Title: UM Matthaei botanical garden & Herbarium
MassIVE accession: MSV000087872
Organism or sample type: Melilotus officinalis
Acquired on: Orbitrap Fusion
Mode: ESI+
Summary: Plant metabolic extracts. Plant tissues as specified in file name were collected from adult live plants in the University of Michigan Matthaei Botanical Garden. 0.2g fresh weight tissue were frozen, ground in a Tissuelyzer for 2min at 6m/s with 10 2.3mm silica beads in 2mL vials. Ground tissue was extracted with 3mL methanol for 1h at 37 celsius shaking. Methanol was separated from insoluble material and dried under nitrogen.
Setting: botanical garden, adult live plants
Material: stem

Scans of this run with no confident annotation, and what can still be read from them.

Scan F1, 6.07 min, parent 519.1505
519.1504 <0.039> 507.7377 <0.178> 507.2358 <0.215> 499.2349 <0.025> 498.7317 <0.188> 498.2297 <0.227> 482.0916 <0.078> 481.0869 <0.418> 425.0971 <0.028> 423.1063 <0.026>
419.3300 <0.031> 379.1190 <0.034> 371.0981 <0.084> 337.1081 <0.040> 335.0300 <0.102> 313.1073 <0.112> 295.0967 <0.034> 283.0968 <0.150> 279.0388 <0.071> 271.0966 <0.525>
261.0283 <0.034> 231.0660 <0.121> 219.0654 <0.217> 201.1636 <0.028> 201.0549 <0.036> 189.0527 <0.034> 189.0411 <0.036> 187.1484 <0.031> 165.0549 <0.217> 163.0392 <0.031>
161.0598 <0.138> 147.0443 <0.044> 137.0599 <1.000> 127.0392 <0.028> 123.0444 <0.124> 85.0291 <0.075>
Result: Likely 6'-Malonyl-3-Glu Medicarpin (NMR), COc1ccc2c(c1)OC1c3ccc(OC4OC(COC(=O)CC(=O)O)C(O)C(O)C4O)cc3OCC21 or a close isomer (C25H26O12, [M+H]+). Class: Isoflavonoids. Estimated probability 0.79.
Possible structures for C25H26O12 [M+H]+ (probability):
6'-Malonyl-3-Glu Medicarpin (NMR), COc1ccc2c(c1)OC1c3ccc(OC4OC(COC(=O)CC(=O)O)C(O)C(O)C4O)cc3OCC21 (30%)
not listed (70%)
Fragment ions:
85.0291 C4H5O2+
123.0444 C7H7O2+
137.0599 C8H9O2+
147.0443 C9H7O2+
161.0598 C10H9O2+
165.0549 C9H9O3+
219.0654 C12H11O4+
231.0660 C13H11O4+
271.0966 C16H15O4+
283.0968 C17H15O4+
313.1073 C18H17O5+
371.0981 C16H19O10+
519.1504 C25H27O12+ precursor

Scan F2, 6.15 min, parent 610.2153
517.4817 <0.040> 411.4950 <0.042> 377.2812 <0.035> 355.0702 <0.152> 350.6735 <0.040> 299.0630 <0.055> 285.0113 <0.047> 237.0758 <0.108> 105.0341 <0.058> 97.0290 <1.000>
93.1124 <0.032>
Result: By mass alone: 97.0290 C5H5O2+. Ranked ion formulas (unconfirmed): C28H36NO14+ (score 0.15, explains 71%); C23H43NNaO12P2+ (score 0.11, explains 77%). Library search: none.

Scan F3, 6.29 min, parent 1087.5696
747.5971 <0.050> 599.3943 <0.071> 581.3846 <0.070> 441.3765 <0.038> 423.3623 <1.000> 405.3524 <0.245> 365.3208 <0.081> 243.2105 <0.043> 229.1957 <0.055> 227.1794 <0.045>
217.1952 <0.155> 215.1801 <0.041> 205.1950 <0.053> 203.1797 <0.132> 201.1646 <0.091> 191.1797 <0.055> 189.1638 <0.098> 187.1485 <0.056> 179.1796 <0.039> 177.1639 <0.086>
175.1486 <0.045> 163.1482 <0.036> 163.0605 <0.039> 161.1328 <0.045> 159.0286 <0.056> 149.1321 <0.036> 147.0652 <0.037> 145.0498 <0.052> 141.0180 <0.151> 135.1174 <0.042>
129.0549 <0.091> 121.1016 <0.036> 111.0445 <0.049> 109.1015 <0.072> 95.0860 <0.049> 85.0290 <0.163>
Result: C54H87O22+; most likely C54H88O23 as [M+H-H2O]+. No structure assigned. Estimated probability 0.90.
Possible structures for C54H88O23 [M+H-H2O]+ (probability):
Primulic acid, CC1OC(OC2C(OC3CCC4(C)C(CCC5(C)C4CC=C4C6CC(C)(C)CCC6(CO)C(O)CC45C)C3(C)C)OC(C(=O)O)C(OC3OC(COC4OC(CO)C(O)C(O)C4O)C(O)C(O)C3O)C2O)C(O)C(O)C1O (20%)
not listed (80%)
Fragment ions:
85.0290 C4H5O2+
95.0860 C7H11+
109.1015 C8H13+
111.0445 C6H7O2+
129.0549 C6H9O3+
135.1174 C10H15+
141.0180 C6H5O4+
145.0498 C6H9O4+
159.0286 C6H7O5+
161.1328 C12H17+
175.1486 C13H19+
177.1639 C13H21+
187.1485 C14H19+
189.1638 C14H21+
191.1797 C14H23+
201.1646 C15H21+
203.1797 C15H23+
205.1950 C15H25+
215.1801 C16H23+
217.1952 C16H25+
227.1794 C17H23+
229.1957 C17H25+
243.2105 C18H27+
365.3208 C27H41+
405.3524 C30H45+
423.3623 C30H47O+
599.3943 C36H55O7+

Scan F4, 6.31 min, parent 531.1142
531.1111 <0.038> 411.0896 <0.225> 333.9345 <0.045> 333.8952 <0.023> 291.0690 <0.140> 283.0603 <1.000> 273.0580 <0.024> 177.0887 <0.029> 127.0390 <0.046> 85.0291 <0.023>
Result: Best ion formula, uncertain: C25H23O13+. Estimated probability 0.53.
Possible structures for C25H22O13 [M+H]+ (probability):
O=C(O)CC(=O)OCC1OC(Oc2ccc3c(=O)c(-c4ccc5c(c4)OCO5)coc3c2)C(O)C(O)C1O (36%)
O=C(O)CC(=O)OCC1OC(Oc2ccc(-c3coc4cc5c(cc4c3=O)OCO5)cc2)C(O)C(O)C1O (5%)
not listed (59%)
Fragment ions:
127.0390 C6H7O3+
283.0603 C16H11O5+
531.1111 C25H23O13+ precursor

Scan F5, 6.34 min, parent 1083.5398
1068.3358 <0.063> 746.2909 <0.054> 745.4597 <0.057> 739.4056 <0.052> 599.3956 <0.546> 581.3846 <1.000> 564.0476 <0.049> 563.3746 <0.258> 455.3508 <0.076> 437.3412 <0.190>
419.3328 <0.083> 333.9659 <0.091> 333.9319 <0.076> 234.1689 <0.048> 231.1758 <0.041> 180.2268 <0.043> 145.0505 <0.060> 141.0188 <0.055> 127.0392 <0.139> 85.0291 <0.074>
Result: Best ion formula, uncertain: C54H83O22+. Some main peaks are unassigned, so the spectrum may be mixed.

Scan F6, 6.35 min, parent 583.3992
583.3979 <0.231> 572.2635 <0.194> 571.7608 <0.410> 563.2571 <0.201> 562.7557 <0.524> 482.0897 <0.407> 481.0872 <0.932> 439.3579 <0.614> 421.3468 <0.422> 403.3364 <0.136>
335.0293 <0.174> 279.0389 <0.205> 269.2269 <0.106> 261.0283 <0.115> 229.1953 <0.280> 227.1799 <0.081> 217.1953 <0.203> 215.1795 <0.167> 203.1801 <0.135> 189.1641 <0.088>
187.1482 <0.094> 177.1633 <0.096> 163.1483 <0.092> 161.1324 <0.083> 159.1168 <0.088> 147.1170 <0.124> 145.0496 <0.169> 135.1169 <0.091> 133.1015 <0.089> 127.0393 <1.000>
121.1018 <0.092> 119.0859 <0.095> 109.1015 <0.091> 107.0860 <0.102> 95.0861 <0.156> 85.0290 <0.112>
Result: Best ion formula, uncertain: C36H55O6+. Estimated probability 0.84.
Fragment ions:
85.0290 C4H5O2+
95.0861 C7H11+
107.0860 C8H11+
109.1015 C8H13+
119.0859 C9H11+
121.1018 C9H13+
127.0393 C6H7O3+
133.1015 C10H13+
135.1169 C10H15+
145.0496 C6H9O4+
147.1170 C11H15+
159.1168 C12H15+
161.1324 C12H17+
163.1483 C12H19+
177.1633 C13H21+
187.1482 C14H19+
189.1641 C14H21+
203.1801 C15H23+
215.1795 C16H23+
217.1953 C16H25+
227.1799 C17H23+
229.1953 C17H25+
269.2269 C20H29+
403.3364 C30H43+
421.3468 C30H45O+
439.3579 C30H47O2+
583.3979 C36H55O6+ precursor

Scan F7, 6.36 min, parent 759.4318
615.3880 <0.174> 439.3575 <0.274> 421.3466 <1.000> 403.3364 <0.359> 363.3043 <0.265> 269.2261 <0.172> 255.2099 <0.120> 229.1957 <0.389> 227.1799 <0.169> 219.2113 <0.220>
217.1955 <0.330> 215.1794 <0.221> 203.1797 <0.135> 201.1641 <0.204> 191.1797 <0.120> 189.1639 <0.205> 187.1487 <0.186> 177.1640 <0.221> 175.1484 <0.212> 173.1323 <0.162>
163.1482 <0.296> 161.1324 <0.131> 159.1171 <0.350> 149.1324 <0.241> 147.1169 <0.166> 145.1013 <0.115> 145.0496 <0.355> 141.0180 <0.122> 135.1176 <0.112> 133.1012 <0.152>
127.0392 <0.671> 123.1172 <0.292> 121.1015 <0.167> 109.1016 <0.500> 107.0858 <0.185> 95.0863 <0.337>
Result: Tentatively CC1(C)CCC2(C(=O)O)CCC3(C)C(=CCC4C5(C)CCC(OC6OC(C(=O)O)C(O)C(OC7OC(CO)C(O)C(O)C7O)C6O)C(C)(C)C5CCC43C)C2C1 or a related isomer (C42H66O14, [M+H-2H2O]+). Estimated probability 0.50.
Fragment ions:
95.0863 C7H11+
107.0858 C8H11+
109.1016 C8H13+
121.1015 C9H13+
123.1172 C9H15+
127.0392 C6H7O3+
133.1012 C10H13+
135.1176 C10H15+
141.0180 C6H5O4+
145.0496 C6H9O4+
145.1013 C11H13+
147.1169 C11H15+
149.1324 C11H17+
159.1171 C12H15+
161.1324 C12H17+
163.1482 C12H19+
173.1323 C13H17+
175.1484 C13H19+
177.1640 C13H21+
187.1487 C14H19+
189.1639 C14H21+
191.1797 C14H23+
201.1641 C15H21+
203.1797 C15H23+
215.1794 C16H23+
217.1955 C16H25+
219.2113 C16H27+
227.1799 C17H23+
229.1957 C17H25+
255.2099 C19H27+
269.2261 C20H29+
363.3043 C27H39+
403.3364 C30H43+
421.3466 C30H45O+
439.3575 C30H47O2+
615.3880 C36H55O8+

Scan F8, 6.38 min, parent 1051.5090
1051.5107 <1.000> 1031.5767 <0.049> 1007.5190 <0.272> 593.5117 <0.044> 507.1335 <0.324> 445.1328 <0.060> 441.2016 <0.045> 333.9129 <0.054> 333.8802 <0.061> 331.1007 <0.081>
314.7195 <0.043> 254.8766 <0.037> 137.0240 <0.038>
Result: Tentatively Pisumsaponin I, CC1OC(OC2C(OC3C(OC4CCC5(C)C(CCC6(C)C5CC=C5C7CC(C)(C)CC(OC(=O)CC(=O)O)C7(C)CCC56C)C4(C)CO)OC(C(=O)O)C(O)C3O)OC(CO)C(O)C2O)C(O)C(O)C1O or a related isomer (C51H80O21, [M+Na]+). Class: Prenol lipids. Estimated probability 0.63.
Possible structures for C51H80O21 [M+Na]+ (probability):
Pisumsaponin I, CC1OC(OC2C(OC3C(OC4CCC5(C)C(CCC6(C)C5CC=C5C7CC(C)(C)CC(OC(=O)CC(=O)O)C7(C)CCC56C)C4(C)CO)OC(C(=O)O)C(O)C3O)OC(CO)C(O)C2O)C(O)C(O)C1O (24%)
3-(4'O-Malonyl)Rha(1-2)Gal(1-2)GluA-Soyasaponenol B( NMR), CC1OC(OC2C(OC3C(OC4CCC5(C)C(CCC6(C)C5CC=C5C7CC(C)(C)CC(O)C7(C)CCC56C)C4(C)CO)OC(C(=O)O)C(O)C3O)OC(CO)C(O)C2O)C(O)C(O)C1OC(=O)CC(=O)O (8%)
CC1OC(OC2CCC3(C)C(CCC4(C)C3C=CC35OCC6(CCC(C)(C)CC63)C(O)CC45C)C2(C)CO)C(OC2OC(COC(=O)CC(=O)O)C(O)C(O)C2O)C(OC2OC(CO)C(O)C(O)C2O)C1O (6%)
not listed (62%)
Fragment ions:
137.0240 C7H5O3+
331.1007 C12H20NaO9+
1007.5190 C50H80NaO19+ (loss of CO2)
1051.5107 C51H80NaO21+ precursor

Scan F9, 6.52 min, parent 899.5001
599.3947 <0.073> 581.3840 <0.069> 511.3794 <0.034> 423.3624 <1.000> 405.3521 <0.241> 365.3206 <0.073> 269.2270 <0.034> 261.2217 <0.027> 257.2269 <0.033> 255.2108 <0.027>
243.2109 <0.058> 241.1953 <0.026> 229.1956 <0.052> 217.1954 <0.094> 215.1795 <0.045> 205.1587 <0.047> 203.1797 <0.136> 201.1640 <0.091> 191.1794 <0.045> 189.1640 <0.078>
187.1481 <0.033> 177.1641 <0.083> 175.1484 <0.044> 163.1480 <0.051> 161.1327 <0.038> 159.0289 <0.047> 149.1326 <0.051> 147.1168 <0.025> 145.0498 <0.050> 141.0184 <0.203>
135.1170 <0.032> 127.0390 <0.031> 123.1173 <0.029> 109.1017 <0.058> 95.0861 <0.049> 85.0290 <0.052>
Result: C46H75O17+; most likely C46H74O17 as [M+H]+. No structure assigned. Estimated probability 0.85.
Fragment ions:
85.0290 C4H5O2+
95.0861 C7H11+
109.1017 C8H13+
141.0184 C6H5O4+
145.0498 C6H9O4+
149.1326 C11H17+
159.0289 C6H7O5+
163.1480 C12H19+
175.1484 C13H19+
177.1641 C13H21+
189.1640 C14H21+
191.1794 C14H23+
201.1640 C15H21+
203.1797 C15H23+
205.1587 C14H21O+
215.1795 C16H23+
217.1954 C16H25+
229.1956 C17H25+
243.2109 C18H27+
365.3206 C27H41+
405.3521 C30H45+
423.3624 C30H47O+
581.3840 C36H53O6+
599.3947 C36H55O7+

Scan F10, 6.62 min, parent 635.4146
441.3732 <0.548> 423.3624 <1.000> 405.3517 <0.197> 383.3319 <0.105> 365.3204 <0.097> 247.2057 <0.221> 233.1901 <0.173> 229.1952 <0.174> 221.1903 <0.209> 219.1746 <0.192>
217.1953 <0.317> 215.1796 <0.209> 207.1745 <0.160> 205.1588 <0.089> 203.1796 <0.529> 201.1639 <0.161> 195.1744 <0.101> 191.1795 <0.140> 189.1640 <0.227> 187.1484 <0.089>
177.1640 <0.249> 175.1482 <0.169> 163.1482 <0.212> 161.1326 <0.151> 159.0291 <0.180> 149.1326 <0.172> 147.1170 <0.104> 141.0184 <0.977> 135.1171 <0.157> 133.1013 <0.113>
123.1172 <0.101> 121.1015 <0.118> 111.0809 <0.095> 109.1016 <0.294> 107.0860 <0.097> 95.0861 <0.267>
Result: C36H59O9+; most likely C36H58O9 as [M+H]+. No structure assigned. Estimated probability 0.88.
Possible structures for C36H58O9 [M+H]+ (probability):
soyasapogenol B 3-O-beta-glucuronide, CC1(C)CC(O)C2(C)CCC3(C)C(=CCC4C5(C)CCC(OC6OC(C(=O)O)C(O)C(O)C6O)C(C)(CO)C5CCC43C)C2C1 (17%)
not listed (83%)
Fragment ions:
95.0861 C7H11+
107.0860 C8H11+
109.1016 C8H13+
111.0809 C7H11O+
121.1015 C9H13+
123.1172 C9H15+
133.1013 C10H13+
135.1171 C10H15+
141.0184 C6H5O4+
147.1170 C11H15+
149.1326 C11H17+
159.0291 C6H7O5+
161.1326 C12H17+
163.1482 C12H19+
175.1482 C13H19+
177.1640 C13H21+
187.1484 C14H19+
189.1640 C14H21+
191.1795 C14H23+
195.1744 C13H23O+
201.1639 C15H21+
203.1796 C15H23+
205.1588 C14H21O+
207.1745 C14H23O+
215.1796 C16H23+
217.1953 C16H25+
219.1746 C15H23O+
221.1903 C15H25O+
229.1952 C17H25+
233.1901 C16H25O+
247.2057 C17H27O+
365.3204 C27H41+
383.3319 C27H43O+
405.3517 C30H45+
423.3624 C30H47O+
441.3732 C30H49O2+

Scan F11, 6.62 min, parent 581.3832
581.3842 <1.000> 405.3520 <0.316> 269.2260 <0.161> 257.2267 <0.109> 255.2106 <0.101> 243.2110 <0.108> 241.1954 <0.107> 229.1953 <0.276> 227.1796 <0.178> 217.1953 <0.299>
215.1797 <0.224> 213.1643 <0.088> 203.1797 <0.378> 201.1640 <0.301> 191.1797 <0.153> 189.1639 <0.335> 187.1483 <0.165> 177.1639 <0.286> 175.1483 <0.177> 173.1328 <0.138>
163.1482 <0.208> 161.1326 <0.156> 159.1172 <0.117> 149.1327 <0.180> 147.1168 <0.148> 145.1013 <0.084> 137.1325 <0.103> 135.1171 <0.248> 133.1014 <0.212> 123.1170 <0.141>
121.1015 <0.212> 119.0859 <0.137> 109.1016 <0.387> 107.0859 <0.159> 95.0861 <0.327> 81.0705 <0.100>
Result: Best ion formula, uncertain: C36H53O6+. Estimated probability 0.78.
Fragment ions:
81.0705 C6H9+
95.0861 C7H11+
107.0859 C8H11+
109.1016 C8H13+
119.0859 C9H11+
121.1015 C9H13+
123.1170 C9H15+
133.1014 C10H13+
135.1171 C10H15+
137.1325 C10H17+
145.1013 C11H13+
147.1168 C11H15+
149.1327 C11H17+
159.1172 C12H15+
161.1326 C12H17+
163.1482 C12H19+
173.1328 C13H17+
175.1483 C13H19+
177.1639 C13H21+
187.1483 C14H19+
189.1639 C14H21+
191.1797 C14H23+
201.1640 C15H21+
203.1797 C15H23+
213.1643 C16H21+
215.1797 C16H23+
217.1953 C16H25+
227.1796 C17H23+
229.1953 C17H25+
241.1954 C18H25+
243.2110 C18H27+
255.2106 C19H27+
257.2267 C19H29+
269.2260 C20H29+
405.3520 C30H45+
581.3842 C36H53O6+ precursor

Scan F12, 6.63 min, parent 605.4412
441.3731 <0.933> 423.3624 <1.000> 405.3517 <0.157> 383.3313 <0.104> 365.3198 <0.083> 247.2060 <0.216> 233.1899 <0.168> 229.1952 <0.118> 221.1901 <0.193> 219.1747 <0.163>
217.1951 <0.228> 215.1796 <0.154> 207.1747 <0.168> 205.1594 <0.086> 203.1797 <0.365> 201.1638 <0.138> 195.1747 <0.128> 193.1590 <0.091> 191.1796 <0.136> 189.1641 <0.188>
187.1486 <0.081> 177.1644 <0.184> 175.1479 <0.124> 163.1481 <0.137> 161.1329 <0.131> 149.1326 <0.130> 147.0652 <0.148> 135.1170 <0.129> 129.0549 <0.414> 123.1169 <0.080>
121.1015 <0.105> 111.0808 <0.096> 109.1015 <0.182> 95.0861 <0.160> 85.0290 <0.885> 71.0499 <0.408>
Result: C36H61O7+; most likely C36H60O7 as [M+H]+. No structure assigned. Estimated probability 0.71.
Fragment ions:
71.0499 C4H7O+
85.0290 C4H5O2+
95.0861 C7H11+
109.1015 C8H13+
111.0808 C7H11O+
121.1015 C9H13+
123.1169 C9H15+
129.0549 C6H9O3+
135.1170 C10H15+
147.0652 C6H11O4+
149.1326 C11H17+
161.1329 C12H17+
163.1481 C12H19+
175.1479 C13H19+
177.1644 C13H21+
187.1486 C14H19+
189.1641 C14H21+
191.1796 C14H23+
193.1590 C13H21O+
195.1747 C13H23O+
201.1638 C15H21+
203.1797 C15H23+
205.1594 C14H21O+
207.1747 C14H23O+
215.1796 C16H23+
217.1951 C16H25+
219.1747 C15H23O+
221.1901 C15H25O+
229.1952 C17H25+
233.1899 C16H25O+
247.2060 C17H27O+
365.3198 C27H41+
383.3313 C27H43O+
423.3624 C30H47O+
441.3731 C30H49O2+

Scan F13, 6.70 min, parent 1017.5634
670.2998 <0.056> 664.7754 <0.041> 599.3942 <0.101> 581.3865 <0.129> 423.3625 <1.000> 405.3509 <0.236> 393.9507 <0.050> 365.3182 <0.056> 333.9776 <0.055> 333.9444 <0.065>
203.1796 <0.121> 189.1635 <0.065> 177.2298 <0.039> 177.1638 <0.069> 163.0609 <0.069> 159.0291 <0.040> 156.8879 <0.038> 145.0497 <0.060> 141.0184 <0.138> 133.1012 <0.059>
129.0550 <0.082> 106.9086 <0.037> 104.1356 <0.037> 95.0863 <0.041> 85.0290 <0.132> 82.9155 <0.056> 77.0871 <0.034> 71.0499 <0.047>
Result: Best ion formula, uncertain: C51H85O20+. Class: Prenol lipids. Estimated probability 0.79.
Fragment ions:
71.0499 C4H7O+
85.0290 C4H5O2+
95.0863 C7H11+
129.0550 C6H9O3+
133.1012 C10H13+
141.0184 C6H5O4+
145.0497 C6H9O4+
159.0291 C6H7O5+
163.0609 C6H11O5+
177.1638 C13H21+
189.1635 C14H21+
203.1796 C15H23+
405.3509 C30H45+
423.3625 C30H47O+
581.3865 C36H53O6+
599.3942 C36H55O7+

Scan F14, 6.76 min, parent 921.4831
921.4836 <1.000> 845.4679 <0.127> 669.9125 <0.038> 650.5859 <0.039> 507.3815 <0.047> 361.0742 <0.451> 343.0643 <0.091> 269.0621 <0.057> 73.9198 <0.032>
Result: C46H74NaO17+; most likely C46H74O17 as [M+Na]+. No structure assigned. Estimated probability 0.79.
Fragment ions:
269.0621 C10H14NaO7+
343.0643 C12H16NaO10+
361.0742 C12H18NaO11+
921.4836 C46H74NaO17+ precursor

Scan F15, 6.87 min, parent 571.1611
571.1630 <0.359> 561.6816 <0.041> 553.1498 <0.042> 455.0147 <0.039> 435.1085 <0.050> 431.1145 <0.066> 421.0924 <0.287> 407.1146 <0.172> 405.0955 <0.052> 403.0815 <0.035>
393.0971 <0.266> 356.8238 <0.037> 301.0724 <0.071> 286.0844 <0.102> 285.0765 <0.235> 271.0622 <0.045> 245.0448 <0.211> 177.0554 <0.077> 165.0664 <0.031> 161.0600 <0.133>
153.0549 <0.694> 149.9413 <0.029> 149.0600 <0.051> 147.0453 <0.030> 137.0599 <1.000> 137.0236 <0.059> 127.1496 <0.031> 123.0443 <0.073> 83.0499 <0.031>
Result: C32H27O10+; most likely C32H26O10 as [M+H]+. No structure assigned. Class: Isoflavonoids. Estimated probability 0.85.
Fragment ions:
123.0443 C7H7O2+
137.0236 C7H5O3+
137.0599 C8H9O2+
149.0600 C9H9O2+
153.0549 C8H9O3+
161.0600 C10H9O2+
177.0554 C10H9O3+
245.0448 C13H9O5+
285.0765 C16H13O5+
286.0844 C16H14O5+•
301.0724 C16H13O6+
393.0971 C22H17O7+
405.0955 C23H17O7+
407.1146 C23H19O7+
421.0924 C23H17O8+
431.1145 C25H19O7+
435.1085 C24H19O8+
553.1498 C32H25O9+ (loss of H2O)
571.1630 C32H27O10+ precursor

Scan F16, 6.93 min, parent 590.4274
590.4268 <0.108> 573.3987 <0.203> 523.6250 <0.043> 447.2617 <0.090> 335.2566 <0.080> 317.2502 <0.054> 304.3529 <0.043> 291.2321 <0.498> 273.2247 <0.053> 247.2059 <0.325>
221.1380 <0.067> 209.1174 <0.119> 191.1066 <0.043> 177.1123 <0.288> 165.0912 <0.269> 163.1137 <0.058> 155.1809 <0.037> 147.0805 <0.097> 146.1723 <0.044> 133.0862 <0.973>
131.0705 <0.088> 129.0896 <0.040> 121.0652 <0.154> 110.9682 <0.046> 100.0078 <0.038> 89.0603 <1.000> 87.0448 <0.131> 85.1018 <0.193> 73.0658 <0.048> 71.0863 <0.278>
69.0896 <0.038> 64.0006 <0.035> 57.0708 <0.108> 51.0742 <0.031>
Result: Tentatively CCCCCCCCCc1ccc(OCCOCCOCCOCCOCCOCCOCCOCCO)cc1 or a related isomer (C31H56O9, [M+NH4]+). Class: Phenol ethers. Estimated probability 0.52.
Possible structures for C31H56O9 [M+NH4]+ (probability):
CCCCCCCCCc1ccc(OCCOCCOCCOCCOCCOCCOCCOCCO)cc1 (30%)
CCCCCCC(C)(C)c1ccc(OCCOCCOCCOCCOCCOCCOCCOCCO)cc1 (20%)
not listed (50%)
Fragment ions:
57.0708 C4H9+
71.0863 C5H11+
73.0658 C4H9O+
85.1018 C6H13+
87.0448 C4H7O2+
121.0652 C8H9O+
131.0705 C6H11O3+
147.0805 C10H11O+
165.0912 C10H13O2+
191.1066 C12H15O2+
209.1174 C12H17O3+
247.2059 C17H27O+
291.2321 C19H31O2+
447.2617 C22H39O9+
573.3987 C31H57O9+ (loss of NH3)
590.4268 C31H60NO9+ precursor
